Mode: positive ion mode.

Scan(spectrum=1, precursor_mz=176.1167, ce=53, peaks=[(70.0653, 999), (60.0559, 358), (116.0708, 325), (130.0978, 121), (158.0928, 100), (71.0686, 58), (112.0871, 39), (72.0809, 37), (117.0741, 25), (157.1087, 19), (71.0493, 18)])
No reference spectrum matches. Formula: undetermined. By mass alone: 116.0708 C5H10NO2+, 70.0653 C4H8N+. The spectrum may be mixed. RT = 23.3 min

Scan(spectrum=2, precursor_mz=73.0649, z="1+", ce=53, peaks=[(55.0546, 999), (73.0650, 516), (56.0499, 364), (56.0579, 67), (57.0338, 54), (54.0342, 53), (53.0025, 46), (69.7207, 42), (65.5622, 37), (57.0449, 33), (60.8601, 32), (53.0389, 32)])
C4H9O+; most likely C4H8O as [M+H]+. No structure assigned. Class: Organooxygen compounds. RT = 23.1 min.
Chance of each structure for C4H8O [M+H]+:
  2-methylpropanal, CC(C)C=O: 39%
  Butanone, CCC(C)=O: 11%
  something else: 50%
Peak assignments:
  55.0546 = C4H7+ loss of H2O
  57.0338 = C3H5O+ loss of CH4
  73.0650 = precursor

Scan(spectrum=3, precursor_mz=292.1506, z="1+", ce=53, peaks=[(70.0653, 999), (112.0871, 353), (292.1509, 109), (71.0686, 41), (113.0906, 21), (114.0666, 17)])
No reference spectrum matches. Candidate ion formulas, none certain: C11H22N3O6+, score 0.86. The first would be C11H21N3O6 as [M+H]+. Assuming C11H22N3O6+: fragment formulas: 112.0871 C5H10N3+, 70.0653 C4H8N+. Neutral losses: C6H12O6 to 112.0871. RT = 23.1 min

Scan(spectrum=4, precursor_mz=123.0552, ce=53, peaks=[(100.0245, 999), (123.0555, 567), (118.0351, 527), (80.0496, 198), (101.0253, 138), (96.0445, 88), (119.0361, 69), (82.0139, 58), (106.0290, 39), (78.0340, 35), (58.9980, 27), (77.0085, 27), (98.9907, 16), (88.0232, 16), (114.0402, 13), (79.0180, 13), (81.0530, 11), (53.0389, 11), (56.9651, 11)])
Best ion formula, uncertain: C6H7N2O+. Much of the strong signal is not assigned to this ion. The spectrum may be mixed. RT = 23.3 min

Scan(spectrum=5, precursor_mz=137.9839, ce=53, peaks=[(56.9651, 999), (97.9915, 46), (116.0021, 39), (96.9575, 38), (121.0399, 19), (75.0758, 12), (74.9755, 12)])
Likely inorganic or metal-containing ion. RT = 23.3 min

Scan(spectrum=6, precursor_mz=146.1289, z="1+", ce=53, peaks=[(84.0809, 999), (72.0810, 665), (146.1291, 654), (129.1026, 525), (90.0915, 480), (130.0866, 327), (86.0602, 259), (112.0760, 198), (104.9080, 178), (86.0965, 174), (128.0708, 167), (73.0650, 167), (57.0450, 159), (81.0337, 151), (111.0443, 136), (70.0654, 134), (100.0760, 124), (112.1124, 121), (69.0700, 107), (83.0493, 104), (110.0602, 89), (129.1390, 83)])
[M+H]+ of C6H15N3O; a weak lead is 2-amino-N-(4-aminobutyl)acetamide, NCCCCNC(=O)CN or something close to it. RT = 23.2 min.
Chance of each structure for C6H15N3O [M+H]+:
  2-amino-N-(4-aminobutyl)acetamide, NCCCCNC(=O)CN: 39%
  2-(4-aminobutylamino)acetamide, NCCCCNCC(N)=O: 3%
  something else: 58%
Peak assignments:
  57.0450 = C2H5N2+ loss of C4H11NO
  69.0700 = C5H9+ loss of CH7N3O
  70.0654 = C4H8N+ loss of C2H8N2O
  72.0810 = C4H10N+ loss of C2H6N2O
  73.0650 = C4H9O+ loss of C2H7N3
  84.0809 = C5H10N+ loss of CH6N2O
  86.0602 = C4H8NO+ loss of C2H8N2
  86.0965 = C5H12N+ loss of CH4N2O
  90.0915 = C4H12NO+ loss of C2H4N2
  100.0760 = C5H10NO+ loss of CH6N2
  129.1026 = C6H13N2O+ loss of NH3
  146.1291 = precursor

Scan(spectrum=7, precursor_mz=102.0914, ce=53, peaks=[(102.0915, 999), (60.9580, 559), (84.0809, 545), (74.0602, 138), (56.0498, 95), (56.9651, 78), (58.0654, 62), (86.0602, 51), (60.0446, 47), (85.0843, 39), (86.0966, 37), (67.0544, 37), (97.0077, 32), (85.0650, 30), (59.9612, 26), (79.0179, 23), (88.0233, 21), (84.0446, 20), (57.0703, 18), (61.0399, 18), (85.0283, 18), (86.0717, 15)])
Composition C5H12NO+; not identified further. RT = 23.3 min.
Peak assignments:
  56.0498 = C3H6N+ loss of C2H6O
  58.0654 = C3H8N+ loss of C2H4O
  60.0446 = C2H6NO+ loss of C3H6
  67.0544 = C5H7+ loss of H2O + NH3
  74.0602 = C3H8NO+ loss of C2H4
  84.0809 = C5H10N+ loss of H2O
  85.0650 = C5H9O+ loss of NH3
  86.0602 = C4H8NO+ loss of CH4
  102.0915 = precursor

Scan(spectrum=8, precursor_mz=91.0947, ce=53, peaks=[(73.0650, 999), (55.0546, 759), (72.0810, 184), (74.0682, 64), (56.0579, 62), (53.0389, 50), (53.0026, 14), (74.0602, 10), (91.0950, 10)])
Best ion formula, uncertain: C4H12NO+. The selected precursor is its M+1 isotope peak. RT = 23.1 min

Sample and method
Source given for the study: Mus musculus
MS platform: Thermo Q Exactive Orbitrap
This injection: material: Feces; chromatography: HILIC; Merck SeQuant ZIC-pHILIC (150 x 2.1mm,5um)
Title: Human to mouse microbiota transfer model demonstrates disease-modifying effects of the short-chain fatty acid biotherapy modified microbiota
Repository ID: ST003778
